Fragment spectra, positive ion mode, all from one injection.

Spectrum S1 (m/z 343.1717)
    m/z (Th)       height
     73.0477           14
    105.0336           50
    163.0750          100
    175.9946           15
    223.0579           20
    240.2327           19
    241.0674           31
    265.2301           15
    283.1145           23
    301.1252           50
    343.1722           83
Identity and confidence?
Candidate ion formulas, none certain: C21H27O2S+ 0.17. Losses from the precursor: C3H6 to 301.1252. Retention time: 992 s. Energy setting: 30.

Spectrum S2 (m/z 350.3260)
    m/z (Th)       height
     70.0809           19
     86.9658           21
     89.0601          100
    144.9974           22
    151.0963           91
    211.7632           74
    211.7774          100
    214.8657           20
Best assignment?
C19H44NO4+; most likely C19H40O4 as [M+NH4]+. No structure assigned. Much of the strong signal is not assigned to this ion. Retention time: 992 s. Energy setting: 30.

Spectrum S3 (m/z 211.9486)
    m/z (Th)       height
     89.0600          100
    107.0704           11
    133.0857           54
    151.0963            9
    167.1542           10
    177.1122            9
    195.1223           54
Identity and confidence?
No annotation. The spectrum may be mixed. Retention time: 992 s. Energy setting: 30.

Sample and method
Acquired on: Thermo Q Exactive HF-X Orbitrap
Preparation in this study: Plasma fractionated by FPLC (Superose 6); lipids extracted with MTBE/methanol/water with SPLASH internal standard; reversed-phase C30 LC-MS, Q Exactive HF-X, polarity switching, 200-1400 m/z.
This injection: method: reversed phase C30, polarity switching; run type: pooled QC; sec fraction: QC Pool; sample source: Plasma VLDL Fraction; material: Blood (plasma)
Title: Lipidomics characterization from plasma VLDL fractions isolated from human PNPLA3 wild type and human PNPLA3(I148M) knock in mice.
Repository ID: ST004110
